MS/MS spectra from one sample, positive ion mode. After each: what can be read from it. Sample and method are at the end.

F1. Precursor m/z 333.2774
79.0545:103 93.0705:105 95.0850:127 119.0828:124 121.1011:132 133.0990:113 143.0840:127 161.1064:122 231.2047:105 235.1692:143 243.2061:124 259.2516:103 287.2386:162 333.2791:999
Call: Tentative composition C22H37O2+. Retention 691 s.

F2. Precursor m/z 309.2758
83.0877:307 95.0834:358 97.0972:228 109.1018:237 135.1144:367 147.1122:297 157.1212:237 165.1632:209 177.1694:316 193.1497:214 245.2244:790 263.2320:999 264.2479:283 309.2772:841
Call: Likely formula C20H36O2 ([M+H]+, ion C20H37O2+). Retention 699 s.

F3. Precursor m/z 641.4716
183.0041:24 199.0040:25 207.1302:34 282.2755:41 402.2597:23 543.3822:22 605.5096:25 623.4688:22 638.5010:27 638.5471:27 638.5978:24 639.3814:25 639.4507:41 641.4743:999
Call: Tentative composition C40H65O6+. A better scan would help confirm this. Retention 724 s.

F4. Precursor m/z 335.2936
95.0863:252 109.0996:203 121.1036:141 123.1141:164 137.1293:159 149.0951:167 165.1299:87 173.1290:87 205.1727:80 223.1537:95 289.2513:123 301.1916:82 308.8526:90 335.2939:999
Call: Tentative composition C22H39O2+. Retention 714 s.

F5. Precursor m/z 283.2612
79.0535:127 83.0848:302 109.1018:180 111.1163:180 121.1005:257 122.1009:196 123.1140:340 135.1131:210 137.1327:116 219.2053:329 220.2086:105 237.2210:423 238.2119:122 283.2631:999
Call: Probably FA 16:1 ethyl ester, C18H34O2, as [M+H]+. Retention 690 s.

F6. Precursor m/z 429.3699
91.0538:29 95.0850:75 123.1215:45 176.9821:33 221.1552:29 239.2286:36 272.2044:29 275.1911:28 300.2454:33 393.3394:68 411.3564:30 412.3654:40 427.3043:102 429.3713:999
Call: Tentative composition C29H49O2+. Retention 707 s.

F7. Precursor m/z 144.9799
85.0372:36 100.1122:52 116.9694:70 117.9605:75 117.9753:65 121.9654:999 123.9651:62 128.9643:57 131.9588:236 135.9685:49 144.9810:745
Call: Likely inorganic or metal-containing ion. Retention 683 s.

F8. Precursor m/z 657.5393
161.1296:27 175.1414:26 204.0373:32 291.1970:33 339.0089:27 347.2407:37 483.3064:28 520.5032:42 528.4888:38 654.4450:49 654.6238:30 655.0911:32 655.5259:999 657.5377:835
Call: Tentative composition C40H74NaO5+. A better scan would help confirm this. Retention 725 s.

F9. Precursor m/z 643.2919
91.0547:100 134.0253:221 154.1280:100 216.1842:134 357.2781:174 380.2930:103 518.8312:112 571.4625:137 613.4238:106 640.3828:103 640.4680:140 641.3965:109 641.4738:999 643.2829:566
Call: Tentative composition C33H50NaO7P2+. This ion alone may not settle the call. Retention 706 s.

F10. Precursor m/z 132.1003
86.0959:999[C5H12N+ (loss of CH2O2)] 87.1017:78 88.0044:100 98.0105:115 101.9452:56 106.0144:106 111.0207:131 122.0307:41 132.0997:734[precursor]
Call: [M+H]+ of C6H13NO2; a weak lead is Leucine, CC(C)CC(N)C(=O)O or something close to it. Class: Carboxylic acids and derivatives. Retention 714 s.
Structure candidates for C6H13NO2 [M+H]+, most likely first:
- Leucine, CC(C)CC(N)C(=O)O (51%)
- Isoleucine, CCC(C)C(N)C(=O)O (7%)
- something else (42%)

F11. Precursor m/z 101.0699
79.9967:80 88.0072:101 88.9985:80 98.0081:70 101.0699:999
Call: Tentative composition C4H9N2O+. Retention 711 s.

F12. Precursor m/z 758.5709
124.9989:28 184.0714:999[C5H15NO4P+] 185.0767:47 186.0784:11 598.5476:15 754.5533:12 754.5979:15 755.5673:37 756.5496:19 758.5698:619[precursor]
Call: Tentatively the lipid PC 34:2 (C42H80NO8P, [M+H]+). Retention 722 s.

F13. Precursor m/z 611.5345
115.0852:220[C5H11N2O+] 116.0888:23 133.0963:34[C5H13N2O2+] 237.2160:28 333.2866:46[C21H37N2O+] 351.2997:69[C21H39N2O2+] 352.2795:46[C21H38NO3+] 357.3146:27 369.3102:94[C21H41N2O3+] 370.3086:24 594.5260:26 608.4598:26 609.4272:99 611.5359:999[precursor]
Call: Likely formula C36H70N2O5 ([M+H]+, ion C36H71N2O5+). Class: Carboxylic acids and derivatives. Retention 716 s.
Structure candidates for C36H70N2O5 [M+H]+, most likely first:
- CCCCCCCCCCCCCC(CC(=O)NC(CCCN)C(=O)O)OC(=O)CCCCCCCCCCCC(C)C (in silico) (8%)
- CCCCCCCCCCCCCCC(=O)OC(CCCCCCCCCCCCC)CC(=O)NC(CCCN)C(=O)O (in silico) (3%)
- CC(C)CCCCCCCCCCCC(=O)OC(CCCCCCCCCCC(C)C)CC(=O)NC(CCCN)C(=O)O (in silico) (3%)
- something else (86%)

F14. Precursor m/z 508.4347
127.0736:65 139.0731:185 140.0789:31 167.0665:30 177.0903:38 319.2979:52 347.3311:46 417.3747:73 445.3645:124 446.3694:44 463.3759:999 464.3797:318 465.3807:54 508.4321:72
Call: Losses from the precursor: C2H7N to 463.3759. Candidate ion formulas, none certain: C31H58NO4+, score 0.69. Assuming C31H58NO4+: main product ions: 463.3759 C29H51O4+, 445.3645 C29H49O3+, 319.2979 C22H39O+, 139.0731 C8H11O2+, 127.0736 C7H11O2+. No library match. Retention 712 s.

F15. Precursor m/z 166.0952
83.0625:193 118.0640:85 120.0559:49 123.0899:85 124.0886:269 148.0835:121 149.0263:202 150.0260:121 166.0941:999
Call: Tentative composition C8H12N3O+. A better scan would help confirm this. Retention 714 s.

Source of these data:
Species: Mus musculus
MS platform: maXis
Sample: time: 6 months; treatment: high-fat diet; method: reverse phase C18, ESI positive, maXis Impact HD; strain: C57Bl/6; antibiotics: none; extract: ethanol-water (9:1); genotype: wild type; health: obese only; material: feces
Data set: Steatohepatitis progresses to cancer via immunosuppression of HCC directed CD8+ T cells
